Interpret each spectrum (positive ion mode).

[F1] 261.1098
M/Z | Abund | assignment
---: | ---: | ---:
95.086 | 19 | C7H11+
111.044 | 19 | C6H7O2+
121.065 | 16 | C8H9O+
135.080 | 15 | C9H11O+
145.102 | 13 | C11H13+
149.096 | 12 | C10H13O+
151.039 | 48 | C8H7O3+
159.080 | 14 | C11H11O+
159.117 | 15 | C12H15+
173.060 | 13 | C11H9O2+
173.096 | 21 | C12H13O+
175.077 | 13 | 
175.113 | 14 | C12H15O+
186.055 | 38 | 
187.006 | 38 | 
201.056 | 12 | 
203.070 | 13 | 
218.081 | 34 | 
233.082 | 16 | 
243.032 | 18 | 
243.100 | 12 | C13H16NaO3+
261.110 | 999 | C13H18NaO4+ (precursor)
Interpretation: Tentative composition C13H18NaO4+. This spectrum alone may not be enough to confirm it. (p = 0.60). Observed at 3.1 min.

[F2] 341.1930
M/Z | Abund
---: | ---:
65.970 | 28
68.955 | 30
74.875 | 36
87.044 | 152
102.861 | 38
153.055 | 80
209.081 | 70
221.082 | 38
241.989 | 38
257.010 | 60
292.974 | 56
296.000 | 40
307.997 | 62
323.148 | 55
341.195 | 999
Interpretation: Small ions: 87.044 C4H7O2+. Observed at 2.1 min.

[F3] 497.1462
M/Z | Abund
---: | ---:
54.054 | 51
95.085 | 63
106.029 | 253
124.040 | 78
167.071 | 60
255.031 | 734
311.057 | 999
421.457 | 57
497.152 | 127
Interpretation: Small ions: 124.040 C6H6NO2+, 95.085 C7H11+. Observed at 2.4 min.

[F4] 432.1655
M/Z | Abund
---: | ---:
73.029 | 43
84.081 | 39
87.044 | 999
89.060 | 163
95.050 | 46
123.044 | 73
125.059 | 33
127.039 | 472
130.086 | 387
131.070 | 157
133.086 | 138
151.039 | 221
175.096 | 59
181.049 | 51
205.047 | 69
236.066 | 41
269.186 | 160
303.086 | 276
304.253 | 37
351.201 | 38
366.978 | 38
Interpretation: Small ions: 133.086 C6H13O3+, 130.086 C6H12NO2+, 127.039 C6H7O3+, 123.044 C7H7O2+, 89.060 C4H9O2+, 87.044 C4H7O2+. Commonly read as 89.060 (polyethylene glycol unit), though other structures fit. Observed at 2.3 min.

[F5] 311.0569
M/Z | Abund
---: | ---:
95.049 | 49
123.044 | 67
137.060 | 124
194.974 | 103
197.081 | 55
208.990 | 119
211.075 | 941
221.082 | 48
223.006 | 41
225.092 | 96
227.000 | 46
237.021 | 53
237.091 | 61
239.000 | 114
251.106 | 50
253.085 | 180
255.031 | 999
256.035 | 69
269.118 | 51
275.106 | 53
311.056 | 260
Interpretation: Small ions: 123.044 C7H7O2+. Formula candidates: C14H15O6S+ 0.23. Observed at 2.3 min.

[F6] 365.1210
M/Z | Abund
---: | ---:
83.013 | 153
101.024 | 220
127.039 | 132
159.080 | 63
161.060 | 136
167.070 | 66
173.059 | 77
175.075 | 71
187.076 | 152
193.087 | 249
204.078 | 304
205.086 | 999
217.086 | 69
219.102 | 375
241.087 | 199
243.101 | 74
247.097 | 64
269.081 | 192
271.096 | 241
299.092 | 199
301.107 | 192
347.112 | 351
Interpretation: Likely calcium adduct ion: CaC12H25N2O8+. (p = 0.56). Observed at 2.4 min.

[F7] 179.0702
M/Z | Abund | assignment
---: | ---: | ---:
81.070 | 28 | C6H9+
91.054 | 296 | C7H7+
95.049 | 41 | C6H7O+
105.070 | 96 | C8H9+
109.101 | 30 | 
119.049 | 149 | C8H7O+
119.086 | 140 | 
120.045 | 38 | 
132.021 | 163 | 
133.101 | 462 | 
135.044 | 32 | C8H7O2+
136.052 | 65 | C8H8O2+•
137.060 | 69 | C8H9O2+
137.096 | 62 | 
147.044 | 176 | C9H7O2+
149.023 | 99 | C8H5O3+
151.039 | 37 | C8H7O3+
151.076 | 30 | C9H11O2+
151.112 | 31 | 
161.097 | 51 | 
164.047 | 129 | C9H8O3+•
179.070 | 999 | C10H11O3+ (precursor)
Interpretation: The ion is C10H11O3+. (p = 1.00). Observed at 2.4 min.

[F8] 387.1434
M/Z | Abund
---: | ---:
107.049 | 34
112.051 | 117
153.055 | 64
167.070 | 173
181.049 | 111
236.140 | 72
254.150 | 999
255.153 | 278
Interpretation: The ion is C21H23O7+. A better scan would help confirm this. Much of the strong signal is not assigned to this ion. Observed at 2.9 min.

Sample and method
Acquired on: Q Exactive
Sample metadata: run type: blank; method: C18 RP-UHPLC Q Exactive positive
Dataset: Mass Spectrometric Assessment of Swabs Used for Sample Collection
Keywords: Swab, metabolomics, GNPS, feces
